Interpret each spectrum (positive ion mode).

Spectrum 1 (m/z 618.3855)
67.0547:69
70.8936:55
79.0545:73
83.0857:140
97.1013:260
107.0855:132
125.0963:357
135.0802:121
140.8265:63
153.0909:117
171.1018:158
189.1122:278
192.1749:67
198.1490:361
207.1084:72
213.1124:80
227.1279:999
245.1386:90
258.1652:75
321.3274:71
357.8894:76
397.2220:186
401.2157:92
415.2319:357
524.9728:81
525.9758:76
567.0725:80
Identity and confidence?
Formula candidates: C31H56NO11+ (80% of fragment height). Assuming C31H56NO11+: fragments: 415.2319 C21H35O8+, 397.2220 C21H33O7+, 245.1386 C12H21O5+, 227.1279 C12H19O4+, 213.1124 C11H17O4+, 198.1490 C11H20NO2+, 192.1749 C13H22N+, 189.1122 C9H17O4+, 171.1018 C9H15O3+, 153.0909 C9H13O2+, 135.0802 C9H11O+, 125.0963 C8H13O+, 107.0855 C8H11+, 97.1013 C7H13+, 83.0857 C6H11+, 79.0545 C6H7+, 67.0547 C5H7+. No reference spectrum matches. tR 4.7 min.

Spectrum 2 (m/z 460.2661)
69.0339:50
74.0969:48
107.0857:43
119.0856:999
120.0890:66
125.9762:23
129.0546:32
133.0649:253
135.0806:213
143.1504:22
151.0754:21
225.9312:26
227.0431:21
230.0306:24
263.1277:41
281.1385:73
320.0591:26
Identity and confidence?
Fragments with one fitting formula: 135.0806 C9H11O+, 119.0856 C9H11+, 69.0339 C4H5O+. No formula scored well. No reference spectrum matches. tR 4.8 min.

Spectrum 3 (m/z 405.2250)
55.0548:26
57.0340:38
57.0704:292 C4H9+
67.0546:112 C5H7+
69.0701:37
81.0700:62 C6H9+
83.0857:60 C6H11+
89.0596:30
91.8910:49
95.0856:38
97.0648:25
97.1013:205 C7H13+
107.0856:69 C8H11+
109.1012:123 C8H13+
125.0962:323 C8H13O+
127.1118:162 C8H15O+
145.1224:56 C8H17O2+
153.1355:24
171.1017:182 C9H15O3+
189.1122:213 C9H17O4+
201.1486:999 C11H21O3+
202.1522:24
227.1280:327 C12H19O4+
245.1386:339 C12H21O5+
246.1412:25
369.2278:27
371.2431:201
405.2251:788 C21H34NaO6+ precursor
What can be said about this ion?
Likely formula C21H34O6 ([M+Na]+, ion C21H34NaO6+). Another ion of the same compound would help confirm this. (p = 0.89). tR 4.8 min.

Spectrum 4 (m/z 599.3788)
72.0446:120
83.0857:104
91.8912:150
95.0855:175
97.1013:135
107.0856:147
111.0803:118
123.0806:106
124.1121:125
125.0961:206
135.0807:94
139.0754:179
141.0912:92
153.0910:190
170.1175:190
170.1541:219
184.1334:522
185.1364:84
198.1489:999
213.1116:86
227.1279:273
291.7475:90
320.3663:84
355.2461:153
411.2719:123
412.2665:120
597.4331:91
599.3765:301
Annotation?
Fragments with one fitting formula: 170.1541 C10H20NO+, 170.1175 C9H16NO2+, 141.0912 C8H13O2+, 135.0807 C9H11O+, 125.0961 C8H13O+, 124.1121 C8H14N+, 123.0806 C8H11O+, 111.0803 C7H11O+, 107.0856 C8H11+, 97.1013 C7H13+, 95.0855 C7H11+, 83.0857 C6H11+, 72.0446 C3H6NO+. No formula scored well. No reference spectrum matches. tR 4.8 min.

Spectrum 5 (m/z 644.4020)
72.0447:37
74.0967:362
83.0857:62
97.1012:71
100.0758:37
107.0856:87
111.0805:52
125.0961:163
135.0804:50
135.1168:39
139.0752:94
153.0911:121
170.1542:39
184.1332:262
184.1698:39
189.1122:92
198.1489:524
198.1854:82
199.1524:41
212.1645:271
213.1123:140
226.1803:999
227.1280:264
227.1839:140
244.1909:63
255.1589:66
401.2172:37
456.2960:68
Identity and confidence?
Fragments with one fitting formula: 153.0911 C9H13O2+, 135.0804 C9H11O+, 125.0961 C8H13O+, 111.0805 C7H11O+, 107.0856 C8H11+, 97.1012 C7H13+, 83.0857 C6H11+, 74.0967 C4H12N+. Formula candidates: C33H58NO11+ (95% of fragment height). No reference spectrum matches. tR 4.8 min.

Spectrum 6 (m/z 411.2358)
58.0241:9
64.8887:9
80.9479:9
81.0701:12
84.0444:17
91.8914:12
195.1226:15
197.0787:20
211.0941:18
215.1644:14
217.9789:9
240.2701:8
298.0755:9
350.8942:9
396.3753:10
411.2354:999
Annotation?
The ion is C20H36NaO7+. Another ion of the same compound would help confirm this. tR 4.9 min.

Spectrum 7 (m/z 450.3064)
55.0547:87 C4H7+
57.0339:36
67.0546:94 C5H7+
69.0702:38
81.0701:84 C6H9+
83.0857:110 C6H11+
91.8907:69
93.0699:45 C7H9+
97.1012:472 C7H13+
107.0855:146 C8H11+
109.1012:84 C8H13+
125.0962:834 C8H13O+
126.0994:97
135.0806:102 C9H11O+
141.1277:43 C9H17O+
143.1066:72 C8H15O2+
153.0911:96 C9H13O2+
155.1063:34
171.1016:325 C9H15O3+
189.1122:861 C9H17O4+
190.1164:45
215.1642:56 C12H23O3+
227.1279:999 C12H19O4+
228.1315:186
245.1387:361 C12H21O5+
246.1418:67
397.2590:105 C22H37O6+ loss of 2 H2O + NH3
415.2698:128 C22H39O7+ loss of H2O + NH3
Annotation?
Tentative composition C22H44NO8+. tR 4.9 min.

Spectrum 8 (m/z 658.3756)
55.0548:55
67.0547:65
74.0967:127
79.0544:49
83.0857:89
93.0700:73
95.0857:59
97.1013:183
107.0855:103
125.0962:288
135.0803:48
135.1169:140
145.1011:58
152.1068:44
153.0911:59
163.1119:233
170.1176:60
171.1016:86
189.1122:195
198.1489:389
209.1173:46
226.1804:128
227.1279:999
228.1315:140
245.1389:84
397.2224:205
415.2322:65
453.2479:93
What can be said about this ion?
Fragments with one fitting formula: 171.1016 C9H15O3+, 170.1176 C9H16NO2+, 163.1119 C11H15O+, 145.1011 C11H13+, 135.1169 C10H15+, 125.0962 C8H13O+, 107.0855 C8H11+, 97.1013 C7H13+, 95.0857 C7H11+, 93.0700 C7H9+, 83.0857 C6H11+, 74.0967 C4H12N+, 67.0547 C5H7+, 55.0548 C4H7+. No formula scored well. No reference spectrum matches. tR 4.9 min.

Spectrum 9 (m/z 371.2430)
55.0548:90 C4H7+
57.0704:548 C4H9+
67.0546:175 C5H7+
71.0859:95 C5H11+
72.0447:114
74.0967:100
81.0701:137 C6H9+
83.0858:285 C6H11+
90.0914:135
91.8925:166
95.0856:117 C7H11+
97.1014:365 C7H13+
107.0856:130 C8H11+
109.1013:253 C8H13+
125.0962:506 C8H13O+
127.1119:135 C8H15O+
153.0910:102 C9H13O2+
154.1226:98
169.0857:82 C9H13O3+
170.1178:185
171.1015:119 C9H15O3+
184.1334:98
184.1695:140
189.1125:381 C9H17O4+
198.1490:913
202.1802:999
282.2794:169
371.2433:215 C20H35O6+ precursor
Annotation?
Tentative composition C20H35O6+. (p = 0.58). tR 4.9 min.

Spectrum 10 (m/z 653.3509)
55.0547:89 C4H7+
67.0547:69 C5H7+
79.0545:67 C6H7+
83.0857:122 C6H11+
91.8915:53
97.1012:305 C7H13+
107.0856:115 C8H11+
121.1014:65 C9H13+
125.0961:453 C8H13O+
135.0805:56 C9H11O+
135.1169:145 C10H15+
153.1277:87 C10H17O+
171.1017:172 C9H15O3+
189.1123:165 C9H17O4+
211.0942:999 C9H16NaO4+
212.0972:78
217.1440:58 C11H21O4+
227.1278:411 C12H19O4+
239.1257:319 C11H20NaO4+
245.1386:53 C12H21O5+
255.0589:97
255.1590:156 C14H23O4+
337.2349:223 C18H34NaO4+
339.2502:233 C18H36NaO4+
437.2150:120 C21H34NaO8+
465.2469:289 C23H38NaO8+
466.2499:73
653.3514:192 C32H54NaO12+ precursor
What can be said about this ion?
Tentative composition C32H54NaO12+. (p = 0.72). tR 4.9 min.
Ranked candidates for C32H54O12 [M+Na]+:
  CCOC(=O)CCCCCCCC(=O)OCC(COC(=O)CCCCCCCC(=O)O)OC(=O)CCCCCCCC(=O)O (in silico): 0.11
  other: 0.89

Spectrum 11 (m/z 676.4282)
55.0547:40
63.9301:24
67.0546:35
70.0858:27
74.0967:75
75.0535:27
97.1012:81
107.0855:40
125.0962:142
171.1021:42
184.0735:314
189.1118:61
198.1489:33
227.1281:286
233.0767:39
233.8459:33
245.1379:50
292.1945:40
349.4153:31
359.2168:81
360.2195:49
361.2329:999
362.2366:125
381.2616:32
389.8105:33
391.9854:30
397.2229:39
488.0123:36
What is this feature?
Fragments with one fitting formula: 125.0962 C8H13O+, 97.1012 C7H13+, 74.0967 C4H12N+. No formula scored well. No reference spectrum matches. tR 4.9 min.

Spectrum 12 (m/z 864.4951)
55.0547:169 C4H7+
67.0547:174 C5H7+
69.0339:96 C4H5O+
69.0702:76 C5H9+
79.0545:130 C6H7+
81.0701:121 C6H9+
83.0857:303 C6H11+
91.8921:44
93.0699:101 C7H9+
95.0856:47 C7H11+
97.1012:766 C7H13+
107.0856:247 C8H11+
109.1012:68 C8H13+
117.0698:47 C9H9+
125.0962:988 C8H13O+
126.0994:97
135.0803:103 C9H11O+
139.0754:45 C8H11O2+
139.1119:46 C9H15O+
143.1068:57 C8H15O2+
153.0911:276 C9H13O2+
171.1018:269 C9H15O3+
189.1122:455 C9H17O4+
227.1280:999 C12H19O4+
228.1314:133
245.1385:193 C12H21O5+
397.2220:109 C21H33O7+
415.2331:70 C21H35O8+
What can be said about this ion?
Tentative composition C42H74NO17+. (p = 0.82). tR 4.9 min.

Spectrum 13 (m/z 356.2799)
57.0704:44 C4H9+
67.0546:40 C5H7+
81.0701:47 C6H9+
83.0855:46 C6H11+
90.9767:98
93.0697:38
95.0853:45 C7H11+
97.1012:52 C7H13+
106.0652:85 C7H8N+
107.0854:42 C8H11+
109.1013:38
125.0962:71 C8H13O+
132.0444:57 C8H6NO+
150.0552:361 C8H8NO2+
151.0585:52
164.0703:156 C9H10NO2+
186.1853:999 C11H24NO+
187.1889:142
198.1491:52 C11H20NO2+
200.2008:296 C12H26NO+
201.2045:49
216.1592:94 C11H22NO3+
220.9342:62
296.2943:50
338.2690:306 C20H36NO3+ loss of H2O
339.2724:57
342.9370:42
356.2787:50 C20H38NO4+ precursor
What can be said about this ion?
Likely formula C20H37NO4 ([M+H]+, ion C20H38NO4+). (p = 0.84). tR 4.9 min.

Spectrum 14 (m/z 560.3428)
67.0546:369 C5H7+
69.0703:136 C5H9+
79.0545:138 C6H7+
81.0700:451 C6H9+
83.0857:331 C6H11+
95.0856:585 C7H11+
97.1013:331 C7H13+
107.0857:193 C8H11+
109.1012:560 C8H13+
111.0805:180 C7H11O+
125.0962:377 C8H13O+
135.0805:175 C9H11O+
139.0752:118 C8H11O2+
153.0910:151 C9H13O2+
155.1068:157 C9H15O2+
170.1176:999 C9H16NO2+
171.1210:123
173.1173:121 C9H17O3+
175.0964:215 C8H15O4+
189.1125:319 C9H17O4+
199.0965:142 C10H15O4+
213.1122:462 C11H17O4+
227.1280:872 C12H19O4+
231.1228:122 C11H19O5+
244.1551:184 C12H22NO4+
355.2123:167 C19H31O6+
371.2071:295 C19H31O7+
385.2224:160 C20H33O7+
What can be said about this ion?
Tentative composition C28H50NO10+. (p = 0.81). tR 5.0 min.

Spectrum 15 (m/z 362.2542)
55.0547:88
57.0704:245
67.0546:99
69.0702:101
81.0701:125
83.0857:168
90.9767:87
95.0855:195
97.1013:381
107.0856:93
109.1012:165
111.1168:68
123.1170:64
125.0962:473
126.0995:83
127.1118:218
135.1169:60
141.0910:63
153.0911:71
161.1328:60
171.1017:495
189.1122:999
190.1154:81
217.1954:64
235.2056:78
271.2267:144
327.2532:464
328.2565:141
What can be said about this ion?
Formula candidates: C18H36NO6+ (79% of fragment height). Assuming C18H36NO6+: main product ions: 271.2267 C16H31O3+, 235.2056 C16H27O+, 217.1954 C16H25+, 189.1122 C9H17O4+, 171.1017 C9H15O3+, 161.1328 C12H17+, 153.0911 C9H13O2+, 141.0910 C8H13O2+, 135.1169 C10H15+, 127.1118 C8H15O+, 125.0962 C8H13O+, 123.1170 C9H15+, 111.1168 C8H15+, 109.1012 C8H13+, 107.0856 C8H11+, 97.1013 C7H13+, 95.0855 C7H11+, 83.0857 C6H11+, 81.0701 C6H9+, 69.0702 C5H9+, 67.0546 C5H7+, 57.0704 C4H9+, 55.0547 C4H7+. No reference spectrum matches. tR 5.0 min.

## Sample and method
Source: Homo sapiens
Mass spectrometer: Q Exactive
Material: human milk
